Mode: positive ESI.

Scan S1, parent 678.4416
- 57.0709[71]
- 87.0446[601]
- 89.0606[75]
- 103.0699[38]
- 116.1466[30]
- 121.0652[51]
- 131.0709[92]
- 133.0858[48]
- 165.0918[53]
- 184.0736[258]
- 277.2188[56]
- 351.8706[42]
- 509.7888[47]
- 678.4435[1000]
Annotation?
Small ions: 131.0709 C6H11O3+, 121.0652 C8H9O+, 89.0606 C4H9O2+, 87.0446 C4H7O2+. Observed at 568 s.

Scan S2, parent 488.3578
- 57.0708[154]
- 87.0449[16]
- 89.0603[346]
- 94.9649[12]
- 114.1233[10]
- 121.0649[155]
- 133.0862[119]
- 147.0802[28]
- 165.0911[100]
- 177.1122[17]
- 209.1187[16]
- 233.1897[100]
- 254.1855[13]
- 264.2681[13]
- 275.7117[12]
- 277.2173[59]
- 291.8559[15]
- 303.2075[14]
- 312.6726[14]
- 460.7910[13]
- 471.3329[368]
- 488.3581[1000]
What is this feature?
Likely CC(C)(C)CC(C)(C)c1ccc(OCCOCCOCCOCCOCCOCCO)cc1 (C26H46O7, [M+NH4]+). Estimated probability 0.76. Observed at 570 s.
Peak formulas, by exact mass: 488.3581: C26H50NO7+ (precursor); 471.3329: C26H47O7+ (loss of NH3); 209.1187: C12H17O3+; 165.0911: C10H13O2+; 147.0802: C10H11O+; 121.0649: C8H9O+; 87.0449: C4H7O2+; 57.0708: C4H9+ (*C(C)(C)C)
Chance of each structure for C26H46O7 [M+NH4]+: CC(C)(C)CC(C)(C)c1ccc(OCCOCCOCCOCCOCCOCCO)cc1: 0.76; none of these: 0.24

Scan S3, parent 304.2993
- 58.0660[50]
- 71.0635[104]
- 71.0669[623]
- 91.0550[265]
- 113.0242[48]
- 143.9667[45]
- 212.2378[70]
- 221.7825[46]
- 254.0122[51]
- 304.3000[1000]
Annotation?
Composition C21H38N+; not identified further. Observed at 571 s.

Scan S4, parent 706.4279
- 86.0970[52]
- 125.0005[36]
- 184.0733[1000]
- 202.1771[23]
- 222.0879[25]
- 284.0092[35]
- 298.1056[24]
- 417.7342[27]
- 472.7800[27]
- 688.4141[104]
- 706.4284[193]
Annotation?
Ion formula probably C35H65NO11P+. Observed at 573 s.
Peak formulas, by exact mass: 706.4284: C35H65NO11P+ (precursor); 86.0970: C5H12N+

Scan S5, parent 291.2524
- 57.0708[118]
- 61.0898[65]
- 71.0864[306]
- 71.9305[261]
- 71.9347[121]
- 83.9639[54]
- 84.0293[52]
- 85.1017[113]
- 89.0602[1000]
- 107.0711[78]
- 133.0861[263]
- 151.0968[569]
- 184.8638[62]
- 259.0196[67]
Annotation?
Tentatively 2-[2-(2-decoxyethoxy)ethoxy]ethanol, CCCCCCCCCCOCCOCCOCCO or a related isomer (C16H34O4, [M+H]+). Estimated probability 0.66. Observed at 574 s.
Peak formulas, by exact mass: 151.0968: C6H15O4+; 107.0711: C4H11O3+; 85.1017: C6H13+; 71.0864: C5H11+; 57.0708: C4H9+
Chance of each structure for C16H34O4 [M+H]+: 2-[2-(2-decoxyethoxy)ethoxy]ethanol, CCCCCCCCCCOCCOCCOCCO: 0.66; 2-[2-(2-decan-2-yloxyethoxy)ethoxy]ethanol, CCCCCCCCC(C)OCCOCCOCCO: 0.07; none of these: 0.27

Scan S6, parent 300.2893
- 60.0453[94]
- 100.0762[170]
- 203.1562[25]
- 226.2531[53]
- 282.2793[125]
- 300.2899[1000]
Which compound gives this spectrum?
Tentatively the lipid SPB 18:1;O2 (C18H37NO2, [M+H]+). Estimated probability 0.52. Observed at 574 s.
Peak formulas, by exact mass: 300.2899: C18H38NO2+ (precursor); 282.2793: C18H36NO+ (loss of H2O); 226.2531: C15H32N+ (loss of C3H6O2); 100.0762: C5H10NO+; 60.0453: C2H6NO+

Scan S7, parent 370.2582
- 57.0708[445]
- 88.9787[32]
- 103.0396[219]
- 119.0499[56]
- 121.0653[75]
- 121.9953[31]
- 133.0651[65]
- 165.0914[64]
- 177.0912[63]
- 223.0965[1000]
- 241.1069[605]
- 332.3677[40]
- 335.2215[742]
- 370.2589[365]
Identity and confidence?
Ion formula probably C20H36NO5+. Observed at 574 s.

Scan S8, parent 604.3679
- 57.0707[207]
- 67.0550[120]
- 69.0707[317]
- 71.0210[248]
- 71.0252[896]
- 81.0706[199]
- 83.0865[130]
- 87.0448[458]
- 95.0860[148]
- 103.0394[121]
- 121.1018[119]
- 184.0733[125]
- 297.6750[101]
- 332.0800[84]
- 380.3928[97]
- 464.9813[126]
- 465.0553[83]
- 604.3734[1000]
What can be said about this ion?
Small ions: 121.1018 C9H13+, 103.0394 C4H7O3+, 95.0860 C7H11+, 87.0448 C4H7O2+, 83.0865 C6H11+, 81.0706 C6H9+, 69.0707 C5H9+, 67.0550 C5H7+, 57.0707 C4H9+. Observed at 574 s.

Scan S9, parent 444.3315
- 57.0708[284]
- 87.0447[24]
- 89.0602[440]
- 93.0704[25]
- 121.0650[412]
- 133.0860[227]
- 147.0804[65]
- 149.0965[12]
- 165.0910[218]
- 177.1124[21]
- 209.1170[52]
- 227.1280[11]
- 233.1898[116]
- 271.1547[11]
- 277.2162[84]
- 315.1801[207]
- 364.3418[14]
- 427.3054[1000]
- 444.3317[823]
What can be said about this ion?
Likely CC(C)(C)CC(C)(C)c1ccc(OCCOCCOCCOCCOCCO)cc1 (C24H42O6, [M+NH4]+). Estimated probability 0.76. Observed at 575 s.
Peak formulas, by exact mass: 444.3317: C24H46NO6+ (precursor); 427.3054: C24H43O6+ (loss of NH3); 165.0910: C10H13O2+; 147.0804: C10H11O+; 121.0650: C8H9O+; 57.0708: C4H9+ (*C(C)(C)C)
Chance of each structure for C24H42O6 [M+NH4]+: CC(C)(C)CC(C)(C)c1ccc(OCCOCCOCCOCCOCCO)cc1: 0.76; none of these: 0.24

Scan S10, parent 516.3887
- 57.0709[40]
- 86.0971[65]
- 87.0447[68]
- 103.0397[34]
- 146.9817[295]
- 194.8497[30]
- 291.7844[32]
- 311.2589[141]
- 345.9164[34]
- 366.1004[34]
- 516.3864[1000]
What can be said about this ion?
Small ions: 103.0397 C4H7O3+, 87.0447 C4H7O2+, 86.0971 C5H12N+. Observed at 575 s.

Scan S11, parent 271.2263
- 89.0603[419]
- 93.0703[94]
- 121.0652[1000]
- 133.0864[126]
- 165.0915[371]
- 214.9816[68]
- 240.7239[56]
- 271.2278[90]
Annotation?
Ion formula probably C16H31O3+. Estimated probability 0.74. Observed at 575 s.
Peak formulas, by exact mass: 271.2278: C16H31O3+ (precursor); 121.0652: C8H9O+; 93.0703: C7H9+

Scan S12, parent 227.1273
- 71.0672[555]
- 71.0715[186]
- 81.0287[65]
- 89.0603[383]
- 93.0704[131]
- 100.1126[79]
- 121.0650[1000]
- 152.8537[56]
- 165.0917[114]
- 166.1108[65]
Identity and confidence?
Tentatively 2-[2-(2-phenoxyethoxy)ethoxy]ethanol, OCCOCCOCCOc1ccccc1 or a related isomer (C12H18O4, [M+H]+). Estimated probability 0.51. Observed at 575 s.
Peak formulas, by exact mass: 165.0917: C10H13O2+ (loss of C2H6O2); 121.0650: C8H9O+; 93.0704: C7H9+; 89.0603: C4H9O2+
Chance of each structure for C12H18O4 [M+H]+: 2-[2-(2-phenoxyethoxy)ethoxy]ethanol, OCCOCCOCCOc1ccccc1: 0.31; none of these: 0.69

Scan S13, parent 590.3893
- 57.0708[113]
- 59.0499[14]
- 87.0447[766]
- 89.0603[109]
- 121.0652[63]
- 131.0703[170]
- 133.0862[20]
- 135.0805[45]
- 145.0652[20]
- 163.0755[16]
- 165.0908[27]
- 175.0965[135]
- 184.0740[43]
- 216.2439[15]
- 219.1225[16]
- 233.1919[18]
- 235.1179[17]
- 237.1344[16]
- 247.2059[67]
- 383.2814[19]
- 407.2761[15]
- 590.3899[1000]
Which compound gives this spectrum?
Likely formula C30H52O10 ([M+NH4]+, ion C30H56NO10+). A better scan would help confirm this. Estimated probability 0.77. Observed at 577 s.
Peak formulas, by exact mass: 590.3899: C30H56NO10+ (precursor); 247.2059: C17H27O+; 175.0965: C8H15O4+; 135.0805: C9H11O+; 131.0703: C6H11O3+; 121.0652: C8H9O+; 89.0603: C4H9O2+; 87.0447: C4H7O2+; 57.0708: C4H9+
Chance of each structure for C30H52O10 [M+NH4]+: CC(C)(C)CC(C)(C)c1ccc(OCCOCCOCCOCCOCCOCCOCCOCC(=O)O)cc1 (in silico): 0.14; CCCCCCCCc1ccc(OCCOCCOCCOCCOCCOCCOCCOCC(=O)O)cc1: 0.06; none of these: 0.80

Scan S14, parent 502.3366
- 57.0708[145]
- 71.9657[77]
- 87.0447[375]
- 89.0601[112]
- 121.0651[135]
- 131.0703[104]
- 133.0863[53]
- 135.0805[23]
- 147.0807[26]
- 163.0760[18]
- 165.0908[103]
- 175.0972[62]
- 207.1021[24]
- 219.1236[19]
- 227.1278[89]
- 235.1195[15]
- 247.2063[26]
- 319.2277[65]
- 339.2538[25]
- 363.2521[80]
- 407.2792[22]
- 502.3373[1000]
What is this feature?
Small ions: 133.0863 C6H13O3+, 121.0651 C8H9O+, 89.0601 C4H9O2+, 87.0447 C4H7O2+. Observed at 577 s.

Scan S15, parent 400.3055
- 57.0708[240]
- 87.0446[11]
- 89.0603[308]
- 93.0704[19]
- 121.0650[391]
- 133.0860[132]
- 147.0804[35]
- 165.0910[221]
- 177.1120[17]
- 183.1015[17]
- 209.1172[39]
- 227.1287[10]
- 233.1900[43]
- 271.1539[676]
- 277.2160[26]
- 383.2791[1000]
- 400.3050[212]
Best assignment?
Tentatively Triton X-45(n=4), CC(C)(C)CC(C)(C)c1ccc(OCCOCCOCCOCCO)cc1 (C22H38O5, [M+NH4]+). Likely class: Benzene and substituted derivatives. Estimated probability 0.69. Observed at 579 s.
Peak formulas, by exact mass: 400.3050: C22H42NO5+ (precursor); 383.2791: C22H39O5+ (loss of NH3); 165.0910: C10H13O2+; 121.0650: C8H9O+; 57.0708: C4H9+
Chance of each structure for C22H38O5 [M+NH4]+: Triton X-45(n=4), CC(C)(C)CC(C)(C)c1ccc(OCCOCCOCCOCCO)cc1: 0.69; CCCCCC(C)(C)c1ccc(OCCOCCOCCOCCO)cc1: 0.03; none of these: 0.28

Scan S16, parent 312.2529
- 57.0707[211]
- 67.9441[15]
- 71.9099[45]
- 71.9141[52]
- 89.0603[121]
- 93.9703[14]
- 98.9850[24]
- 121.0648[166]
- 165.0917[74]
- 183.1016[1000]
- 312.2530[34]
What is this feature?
Likely NP-40, CC(C)(C)CC(C)(C)c1ccc(OCCOCCO)cc1 (C18H30O3, [M+NH4]+). Estimated probability 0.73. Observed at 582 s.
Peak formulas, by exact mass: 312.2530: C18H34NO3+ (precursor); 183.1016: C10H15O3+ (*c1ccc(OCCOCCO)cc1); 165.0917: C10H13O2+; 121.0648: C8H9O+; 57.0707: C4H9+ (*C(C)(C)C)
Chance of each structure for C18H30O3 [M+NH4]+: NP-40, CC(C)(C)CC(C)(C)c1ccc(OCCOCCO)cc1: 0.73; none of these: 0.27

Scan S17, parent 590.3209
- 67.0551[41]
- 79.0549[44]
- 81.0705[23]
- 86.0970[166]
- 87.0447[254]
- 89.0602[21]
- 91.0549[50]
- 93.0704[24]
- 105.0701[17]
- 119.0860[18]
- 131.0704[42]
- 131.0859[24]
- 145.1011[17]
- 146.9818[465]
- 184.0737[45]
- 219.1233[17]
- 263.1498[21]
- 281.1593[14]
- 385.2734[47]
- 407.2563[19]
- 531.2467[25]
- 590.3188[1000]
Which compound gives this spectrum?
Ranked ion formulas (unconfirmed): C30H50NNaO7P+ 0.51. Top candidate: [M+Na]+ of C30H50NO7P. Assuming C30H50NNaO7P+: peaks explained: 146.9818 C2H5NaO4P+, 131.0859 C10H11+, 131.0704 C6H11O3+, 93.0704 C7H9+, 91.0549 C7H7+, 87.0447 C4H7O2+, 86.0970 C5H12N+, 81.0705 C6H9+, 79.0549 C6H7+, 67.0551 C5H7+. Observed at 584 s.

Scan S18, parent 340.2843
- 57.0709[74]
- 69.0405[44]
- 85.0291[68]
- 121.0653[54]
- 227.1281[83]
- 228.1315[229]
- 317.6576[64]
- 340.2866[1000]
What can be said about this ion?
Ion formula probably C20H38NO3+. Observed at 585 s.

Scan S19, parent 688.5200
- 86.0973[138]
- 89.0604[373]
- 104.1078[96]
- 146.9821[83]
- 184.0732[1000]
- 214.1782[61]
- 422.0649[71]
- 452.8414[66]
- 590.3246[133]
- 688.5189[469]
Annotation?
Small ions: 104.1078 C5H14NO+, 89.0604 C4H9O2+, 86.0973 C5H12N+. Observed at 588 s.

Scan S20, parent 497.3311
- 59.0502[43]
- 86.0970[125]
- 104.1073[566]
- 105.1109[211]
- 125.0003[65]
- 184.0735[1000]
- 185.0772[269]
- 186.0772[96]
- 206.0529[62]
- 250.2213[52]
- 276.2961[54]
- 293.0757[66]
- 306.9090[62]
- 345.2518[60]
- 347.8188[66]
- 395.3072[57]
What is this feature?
Small ions: 104.1073 C5H14NO+, 86.0970 C5H12N+. Observed at 588 s.

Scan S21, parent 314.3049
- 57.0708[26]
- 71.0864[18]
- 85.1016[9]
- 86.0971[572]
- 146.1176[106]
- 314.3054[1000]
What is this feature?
Ion formula probably C19H40NO2+. Estimated probability 0.78. Observed at 588 s.
Peak formulas, by exact mass: 314.3054: C19H40NO2+ (precursor); 146.1176: C7H16NO2+; 86.0971: C5H12N+; 57.0708: C4H9+
Chance of each structure for C19H39NO2 [M+H]+: dodecyl 3-(diethylamino)propanoate, CCCCCCCCCCCCOC(=O)CCN(CC)CC: 0.25; none of these: 0.75

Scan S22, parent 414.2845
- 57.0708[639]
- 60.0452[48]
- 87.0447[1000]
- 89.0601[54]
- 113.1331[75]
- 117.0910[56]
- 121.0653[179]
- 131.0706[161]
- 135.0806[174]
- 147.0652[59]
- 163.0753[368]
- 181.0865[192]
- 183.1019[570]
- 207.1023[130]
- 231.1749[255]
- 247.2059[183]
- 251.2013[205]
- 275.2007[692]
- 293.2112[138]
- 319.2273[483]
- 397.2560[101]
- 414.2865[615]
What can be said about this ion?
Ion formula probably C22H40NO6+. Estimated probability 0.57. Observed at 590 s.
Peak formulas, by exact mass: 414.2865: C22H40NO6+ (precursor); 319.2273: C20H31O3+ (loss of C2H9NO3); 293.2112: C18H29O3+; 251.2013: C16H27O2+; 247.2059: C17H27O+; 207.1023: C12H15O3+; 183.1019: C10H15O3+; 181.0865: C10H13O3+; 163.0753: C10H11O2+; 147.0652: C6H11O4+; 135.0806: C9H11O+; 131.0706: C6H11O3+; 121.0653: C8H9O+; 117.0910: C6H13O2+; 113.1331: C8H17+; 87.0447: C4H7O2+; 60.0452: C2H6NO+; 57.0708: C4H9+

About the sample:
Organism: Mus musculus
Acquired on: Q Exactive
Genotype: wild type
Method: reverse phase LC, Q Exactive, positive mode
Extract: chloroform lipid extract, 3x diluted
Material: whole brain
Dataset: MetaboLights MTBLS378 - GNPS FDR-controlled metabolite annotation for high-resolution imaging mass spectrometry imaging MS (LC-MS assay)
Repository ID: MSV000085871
